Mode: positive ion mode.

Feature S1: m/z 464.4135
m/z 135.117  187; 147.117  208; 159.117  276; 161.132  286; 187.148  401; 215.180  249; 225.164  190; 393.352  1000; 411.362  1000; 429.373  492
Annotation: Small ions: 161.132 C12H17+, 159.117 C12H15+, 147.117 C11H15+, 135.117 C10H15+. Retention 558 s.

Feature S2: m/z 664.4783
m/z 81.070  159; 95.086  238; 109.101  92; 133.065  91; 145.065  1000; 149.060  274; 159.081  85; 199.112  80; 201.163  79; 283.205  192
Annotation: Tentative formulas, best first: C38H66NO8+ (score 0.84, explains 100%). If right, neutral C38H65NO8, [M+H]+. Assuming C38H66NO8+: peaks explained: 283.205 C20H27O+, 201.163 C15H21+, 199.112 C14H15O+, 159.081 C11H11O+, 149.060 C9H9O2+, 145.065 C10H9O+, 133.065 C9H9O+, 109.101 C8H13+, 95.086 C7H11+, 81.070 C6H9+. Retention 579 s.

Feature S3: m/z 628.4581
m/z 104.962  103 = H2NaO3S+; 294.240  249 = C16H33NNaO2+; 322.165  78; 339.195  85; 356.224  269 = C17H35NNaO3S+; 374.235  319; 398.232  197 = C19H37NNaO4S+; 530.490  114 = C33H65NNaO2+; 610.448  408 = C33H65NNaO5S+; 628.457  1000 = C33H67NNaO6S+ precursor
Annotation: Best ion formula, uncertain: C33H67NNaO6S+. Confidence 0.61. Retention 567 s.

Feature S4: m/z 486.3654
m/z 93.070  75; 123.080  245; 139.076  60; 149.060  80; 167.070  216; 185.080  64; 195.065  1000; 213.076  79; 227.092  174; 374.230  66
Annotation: Small ions: 123.080 C8H11O+, 93.070 C7H9+. Retention 559 s.

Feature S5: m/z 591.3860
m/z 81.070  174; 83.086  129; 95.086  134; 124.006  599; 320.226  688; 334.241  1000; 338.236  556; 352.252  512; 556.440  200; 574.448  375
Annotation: Small ions: 95.086 C7H11+, 83.086 C6H11+, 81.070 C6H9+. Retention 529 s.

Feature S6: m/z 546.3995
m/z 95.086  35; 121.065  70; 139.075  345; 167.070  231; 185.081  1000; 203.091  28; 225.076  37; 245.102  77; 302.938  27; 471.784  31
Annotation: Tentative formulas, best first: C29H56NO8+ (score 0.67, explains 75%). Assuming C29H56NO8+: fragment formulas: 245.102 C11H17O6+, 185.081 C9H13O4+, 167.070 C9H11O3+, 139.075 C8H11O2+, 121.065 C8H9O+. Retention 512 s.

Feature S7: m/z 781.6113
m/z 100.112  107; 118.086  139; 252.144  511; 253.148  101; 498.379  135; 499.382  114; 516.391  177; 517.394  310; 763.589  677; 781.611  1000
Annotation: Small ions: 118.086 C5H12NO2+, 100.112 C6H14N+. Retention 540 s.

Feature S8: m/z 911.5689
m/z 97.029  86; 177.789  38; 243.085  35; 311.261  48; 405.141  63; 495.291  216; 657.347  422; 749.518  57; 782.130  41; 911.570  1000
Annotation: Mass differences fit C6H10O5 to 749.518. Small ions: 97.029 C5H5O2+. Retention 573 s.

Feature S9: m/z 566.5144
m/z 81.070  117 = C6H9+; 83.086  80 = C6H11+; 93.070  68 = C7H9+; 95.085  149 = C7H11+; 107.085  59 = C8H11+; 244.228  128 = C14H30NO2+; 304.299  168 = C21H38N+; 322.311  209 = C21H40NO+; 530.490  55; 548.504  1000 = C35H66NO3+
Annotation: Likely the lipid Cer 35:2;O3 (C35H67NO4, [M+H]+). Confidence 0.78. Retention 506 s.

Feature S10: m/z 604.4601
m/z 81.070  34; 82.065  60 = C5H8N+; 83.086  32; 93.070  32; 121.101  34; 124.006  35; 150.022  143 = C4H8NO3S+; 250.253  703 = C17H32N+; 332.225  1000 = C17H34NO3S+; 586.448  82 = C33H64NO5S+
Annotation: C33H66NO6S+; most likely C33H65NO6S as [M+H]+. No structure assigned. Likely class: Fatty Acyls. Confidence 0.88. Retention 537 s.
Candidates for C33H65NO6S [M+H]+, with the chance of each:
- CC(C)CCCCCCCCCC=CC(O)C(CS(=O)(=O)O)NC(=O)C(O)CCCCCCCCCCCC(C)C (in silico): 0.19
- CCCCCCCCCCCCC=CC(O)C(CS(=O)(=O)O)NC(=O)C(O)CCCCCCCCCCCCCC: 0.07
- other: 0.74

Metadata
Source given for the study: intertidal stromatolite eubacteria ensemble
MS platform: Q Exactive
Preparation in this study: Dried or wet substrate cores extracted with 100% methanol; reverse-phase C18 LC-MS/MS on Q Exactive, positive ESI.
Extract: methanol (100%)
Core depth: top
Material: stromatolite substrate core
Method: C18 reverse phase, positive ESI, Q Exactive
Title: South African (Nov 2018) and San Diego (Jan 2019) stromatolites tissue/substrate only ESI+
